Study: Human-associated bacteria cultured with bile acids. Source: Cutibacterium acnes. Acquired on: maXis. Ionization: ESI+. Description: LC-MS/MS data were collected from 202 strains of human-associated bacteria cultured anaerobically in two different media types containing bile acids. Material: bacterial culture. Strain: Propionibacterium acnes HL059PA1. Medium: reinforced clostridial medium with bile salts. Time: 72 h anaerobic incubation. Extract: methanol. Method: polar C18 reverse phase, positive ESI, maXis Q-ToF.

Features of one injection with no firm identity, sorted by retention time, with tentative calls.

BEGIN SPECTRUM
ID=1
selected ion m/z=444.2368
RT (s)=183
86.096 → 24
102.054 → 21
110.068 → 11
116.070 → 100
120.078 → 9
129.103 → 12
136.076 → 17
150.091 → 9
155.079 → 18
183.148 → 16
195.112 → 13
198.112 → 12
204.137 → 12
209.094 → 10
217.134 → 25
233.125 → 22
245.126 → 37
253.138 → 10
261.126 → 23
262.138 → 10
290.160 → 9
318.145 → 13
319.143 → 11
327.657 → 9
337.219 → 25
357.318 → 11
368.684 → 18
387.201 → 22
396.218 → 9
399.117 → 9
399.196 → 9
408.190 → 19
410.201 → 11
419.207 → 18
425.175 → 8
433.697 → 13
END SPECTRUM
By mass alone: 136.076 C8H10NO+, 129.103 C6H13N2O+, 116.070 C5H10NO2+, 86.096 C5H12N+. Possible markers: 136.076 (tyrosine immonium), 86.096 (leucine or isoleucine immonium). Ranked ion formulas (unconfirmed): C24H31N5NaO2+, score 0.09.

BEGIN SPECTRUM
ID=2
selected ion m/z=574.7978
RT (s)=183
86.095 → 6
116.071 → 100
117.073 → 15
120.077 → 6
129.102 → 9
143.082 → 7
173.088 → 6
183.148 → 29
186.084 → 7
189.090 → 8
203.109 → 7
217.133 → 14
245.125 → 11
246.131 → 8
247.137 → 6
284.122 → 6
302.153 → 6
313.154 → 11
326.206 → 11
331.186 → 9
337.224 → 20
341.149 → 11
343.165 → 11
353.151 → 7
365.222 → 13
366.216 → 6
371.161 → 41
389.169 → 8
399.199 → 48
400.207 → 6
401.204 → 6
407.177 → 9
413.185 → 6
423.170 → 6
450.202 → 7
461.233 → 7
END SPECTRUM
By mass alone: 129.102 C6H13N2O+, 116.071 C5H10NO2+.

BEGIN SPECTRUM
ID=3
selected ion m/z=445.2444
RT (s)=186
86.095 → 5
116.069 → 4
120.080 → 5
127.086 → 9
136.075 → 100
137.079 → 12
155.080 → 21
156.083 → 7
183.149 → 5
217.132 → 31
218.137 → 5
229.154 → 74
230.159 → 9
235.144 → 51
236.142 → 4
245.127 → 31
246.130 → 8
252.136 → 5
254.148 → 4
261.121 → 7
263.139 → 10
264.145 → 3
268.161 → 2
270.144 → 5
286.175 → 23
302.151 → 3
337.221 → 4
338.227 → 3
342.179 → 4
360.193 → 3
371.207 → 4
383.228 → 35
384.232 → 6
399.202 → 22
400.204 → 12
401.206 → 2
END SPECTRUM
Precursor loses C2H6O to 399.202. By mass alone: 120.080 C8H10N+.

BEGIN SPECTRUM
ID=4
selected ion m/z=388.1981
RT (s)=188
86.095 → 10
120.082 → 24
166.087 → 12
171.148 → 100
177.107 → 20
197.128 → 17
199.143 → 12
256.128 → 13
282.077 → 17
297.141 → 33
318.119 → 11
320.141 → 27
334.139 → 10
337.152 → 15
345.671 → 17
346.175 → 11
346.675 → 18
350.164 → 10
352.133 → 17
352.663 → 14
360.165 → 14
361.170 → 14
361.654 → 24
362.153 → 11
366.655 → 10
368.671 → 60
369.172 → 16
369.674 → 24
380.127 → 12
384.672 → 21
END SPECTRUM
Precursor loses C2H4 to 360.165. By mass alone: 166.087 C9H12NO2+.

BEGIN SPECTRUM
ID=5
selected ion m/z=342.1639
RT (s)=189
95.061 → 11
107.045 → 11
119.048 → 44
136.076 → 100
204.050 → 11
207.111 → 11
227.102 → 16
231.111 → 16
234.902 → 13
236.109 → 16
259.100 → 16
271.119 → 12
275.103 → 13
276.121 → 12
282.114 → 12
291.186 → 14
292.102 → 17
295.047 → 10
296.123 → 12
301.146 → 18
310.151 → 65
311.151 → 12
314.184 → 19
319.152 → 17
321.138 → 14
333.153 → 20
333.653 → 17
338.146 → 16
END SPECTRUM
Precursor loses C2H6O to 296.123. By mass alone: 95.061 C5H7N2+.

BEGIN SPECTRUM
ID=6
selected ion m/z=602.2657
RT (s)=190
84.078 → 18
113.069 → 9
116.069 → 27
120.080 → 35 <C8H10N+>
129.105 → 9
136.072 → 11 <C3H10N3O3+>
155.081 → 12 <C7H11N2O2+>
167.080 → 25 <C6H9N5O+•>
168.092 → 8
183.149 → 11 <C10H19N2O+>
205.095 → 11
212.102 → 10 <C9H14N3O3+>
214.113 → 9 <C8H16N5S+>
215.080 → 16
216.111 → 8
217.132 → 100
218.137 → 19
223.122 → 10
230.117 → 13 <C14H16NO2+>
231.111 → 10
243.078 → 15 <C13H11N2O3+>
245.129 → 50 <C14H17N2O2+>
257.095 → 10
263.137 → 28
295.129 → 9 <C14H19N2O5+>
312.123 → 8
324.705 → 9
340.130 → 22
360.193 → 10
361.193 → 9
388.180 → 8
449.670 → 11
459.858 → 9
494.250 → 9
532.221 → 9 <C25H34N5O6S+ (loss of C4H6O)>
598.262 → 9
END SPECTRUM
Ion C29H40N5O7S+, likely [M+H]+ of C29H39N5O7S; structure open. This scan alone may not settle the call. Confidence 0.86.
Chance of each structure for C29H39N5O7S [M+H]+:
CSCCC(NC(=O)C1CCC(=O)N1)C(=O)N1CCCC1C(=O)NC(Cc1ccccc1)C(=O)N1CCCC1C(=O)O (in silico): 0.18
not listed: 0.82

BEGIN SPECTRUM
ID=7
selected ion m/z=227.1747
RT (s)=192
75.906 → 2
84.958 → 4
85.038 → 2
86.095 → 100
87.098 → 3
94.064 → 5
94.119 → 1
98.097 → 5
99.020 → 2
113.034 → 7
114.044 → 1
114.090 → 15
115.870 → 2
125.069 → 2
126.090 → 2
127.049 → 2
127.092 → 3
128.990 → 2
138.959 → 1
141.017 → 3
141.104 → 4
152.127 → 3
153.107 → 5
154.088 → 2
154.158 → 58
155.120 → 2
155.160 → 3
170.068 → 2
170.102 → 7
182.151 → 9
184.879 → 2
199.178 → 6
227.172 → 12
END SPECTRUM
The ion is C12H23N2O2+. This scan alone may not settle the call.

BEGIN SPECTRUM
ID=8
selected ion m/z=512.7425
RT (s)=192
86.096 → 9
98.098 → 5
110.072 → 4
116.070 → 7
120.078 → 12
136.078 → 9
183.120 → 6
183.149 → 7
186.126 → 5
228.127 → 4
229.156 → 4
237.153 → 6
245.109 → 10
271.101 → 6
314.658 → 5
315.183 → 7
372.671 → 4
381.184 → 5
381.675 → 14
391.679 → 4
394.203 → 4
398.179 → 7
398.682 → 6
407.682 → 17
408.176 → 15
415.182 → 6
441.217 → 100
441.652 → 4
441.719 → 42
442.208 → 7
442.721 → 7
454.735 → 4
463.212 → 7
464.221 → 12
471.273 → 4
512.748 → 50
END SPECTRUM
By mass alone: 116.070 C5H10NO2+, 86.096 C5H12N+.

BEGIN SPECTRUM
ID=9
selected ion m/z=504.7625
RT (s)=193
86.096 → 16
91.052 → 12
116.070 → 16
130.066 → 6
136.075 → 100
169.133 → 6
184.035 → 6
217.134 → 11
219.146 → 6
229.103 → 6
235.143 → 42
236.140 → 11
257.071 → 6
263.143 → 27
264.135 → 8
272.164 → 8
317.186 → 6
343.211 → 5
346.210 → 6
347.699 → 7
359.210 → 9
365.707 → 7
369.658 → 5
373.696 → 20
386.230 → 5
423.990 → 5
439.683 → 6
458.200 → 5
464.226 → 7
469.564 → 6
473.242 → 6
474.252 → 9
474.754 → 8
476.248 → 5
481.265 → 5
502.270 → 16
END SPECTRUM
By mass alone: 130.066 C9H8N+, 116.070 C5H10NO2+, 86.096 C5H12N+. Possible markers: 86.096 (leucine or isoleucine immonium).

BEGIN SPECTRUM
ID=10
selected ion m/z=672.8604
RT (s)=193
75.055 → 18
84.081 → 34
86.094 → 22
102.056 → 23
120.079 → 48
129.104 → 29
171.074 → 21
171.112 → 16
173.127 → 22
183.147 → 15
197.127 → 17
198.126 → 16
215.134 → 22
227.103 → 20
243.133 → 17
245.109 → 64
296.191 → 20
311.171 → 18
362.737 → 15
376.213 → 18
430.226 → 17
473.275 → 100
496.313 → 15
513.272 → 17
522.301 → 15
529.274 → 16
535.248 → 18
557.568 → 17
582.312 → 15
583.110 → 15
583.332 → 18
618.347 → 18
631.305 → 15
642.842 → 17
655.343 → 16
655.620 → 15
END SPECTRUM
By mass alone: 84.081 C5H10N+, 75.055 C2H7N2O+. Possible markers: 84.081 (lysine or pipecolate immonium).

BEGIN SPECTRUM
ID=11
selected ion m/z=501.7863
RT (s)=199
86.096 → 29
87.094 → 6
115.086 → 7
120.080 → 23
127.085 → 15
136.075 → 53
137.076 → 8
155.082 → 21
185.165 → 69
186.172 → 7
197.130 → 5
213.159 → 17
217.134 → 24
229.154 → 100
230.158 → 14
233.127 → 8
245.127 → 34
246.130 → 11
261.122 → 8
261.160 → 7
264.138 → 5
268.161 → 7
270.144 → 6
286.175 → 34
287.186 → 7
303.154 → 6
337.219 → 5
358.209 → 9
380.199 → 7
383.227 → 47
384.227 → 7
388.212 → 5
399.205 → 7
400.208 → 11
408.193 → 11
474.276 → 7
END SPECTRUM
By mass alone: 115.086 C5H11N2O+, 86.096 C5H12N+. Possible markers: 86.096 (leucine or isoleucine immonium).

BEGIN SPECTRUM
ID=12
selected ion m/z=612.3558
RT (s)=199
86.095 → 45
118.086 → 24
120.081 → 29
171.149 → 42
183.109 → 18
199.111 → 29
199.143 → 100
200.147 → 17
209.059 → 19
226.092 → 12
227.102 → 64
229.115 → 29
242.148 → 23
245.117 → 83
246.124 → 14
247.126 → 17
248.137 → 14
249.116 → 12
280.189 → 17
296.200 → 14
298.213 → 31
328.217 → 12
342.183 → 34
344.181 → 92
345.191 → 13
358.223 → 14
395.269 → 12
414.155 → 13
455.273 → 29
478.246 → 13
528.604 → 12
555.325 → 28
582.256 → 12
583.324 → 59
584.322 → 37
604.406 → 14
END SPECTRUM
Precursor loses C2H4 to 584.322. By mass alone: 120.081 C8H10N+, 118.086 C5H12NO2+. Possible markers: 120.081 (phenylalanine immonium).

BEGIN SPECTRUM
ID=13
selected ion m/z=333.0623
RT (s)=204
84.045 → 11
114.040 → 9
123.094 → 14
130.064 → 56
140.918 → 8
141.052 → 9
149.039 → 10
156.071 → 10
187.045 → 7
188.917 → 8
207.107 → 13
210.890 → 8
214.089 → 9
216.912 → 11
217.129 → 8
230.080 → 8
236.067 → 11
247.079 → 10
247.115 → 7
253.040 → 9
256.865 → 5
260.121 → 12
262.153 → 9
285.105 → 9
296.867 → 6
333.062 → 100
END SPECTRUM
The ion is C12H14N4NaO4S+. Another ion of the same compound would help confirm this.

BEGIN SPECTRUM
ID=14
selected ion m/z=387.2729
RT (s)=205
102.056 → 5 <C4H8NO2+>
115.037 → 4
130.086 → 5 <C6H12NO2+>
136.075 → 3
168.087 → 4
172.135 → 6
178.119 → 37
181.133 → 4 <C10H17N2O+>
184.076 → 4
191.121 → 4
201.106 → 5
205.130 → 100 <C10H18N2NaO+>
205.172 → 6
206.132 → 24
210.125 → 4 <C13H17NNa+>
211.030 → 5
211.087 → 6
215.139 → 4
249.152 → 9
253.081 → 3
281.992 → 5
297.141 → 6
307.952 → 7
312.163 → 4
316.863 → 4
317.230 → 4
322.119 → 5
349.027 → 10
352.014 → 5
367.039 → 4
370.023 → 5
385.053 → 8
END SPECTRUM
Best ion formula, uncertain: C20H36N4NaO2+. This scan alone may not settle the call. Confidence 0.76.

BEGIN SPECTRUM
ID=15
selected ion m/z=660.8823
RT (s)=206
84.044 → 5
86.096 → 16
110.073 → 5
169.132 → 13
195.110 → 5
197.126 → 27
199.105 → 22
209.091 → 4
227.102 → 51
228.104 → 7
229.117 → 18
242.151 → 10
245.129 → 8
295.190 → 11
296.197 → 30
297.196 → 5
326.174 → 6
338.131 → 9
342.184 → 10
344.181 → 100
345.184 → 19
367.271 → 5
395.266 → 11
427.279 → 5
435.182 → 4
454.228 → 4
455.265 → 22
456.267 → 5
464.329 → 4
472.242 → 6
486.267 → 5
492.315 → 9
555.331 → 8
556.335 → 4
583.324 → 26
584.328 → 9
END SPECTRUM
By mass alone: 86.096 C5H12N+, 84.044 C4H6NO+. Possible markers: 86.096 (leucine or isoleucine immonium).

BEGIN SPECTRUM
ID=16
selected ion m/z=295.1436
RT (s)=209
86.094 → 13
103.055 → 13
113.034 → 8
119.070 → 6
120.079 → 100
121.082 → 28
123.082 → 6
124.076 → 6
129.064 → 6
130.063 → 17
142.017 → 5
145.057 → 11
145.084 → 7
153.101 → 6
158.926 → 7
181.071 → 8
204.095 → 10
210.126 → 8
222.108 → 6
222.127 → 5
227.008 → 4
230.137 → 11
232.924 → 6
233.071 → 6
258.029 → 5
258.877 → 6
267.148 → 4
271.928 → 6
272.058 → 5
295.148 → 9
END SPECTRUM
Best ion formula, uncertain: C18H19N2O2+. This scan alone may not settle the call. Much of the strong signal is not assigned to this ion.
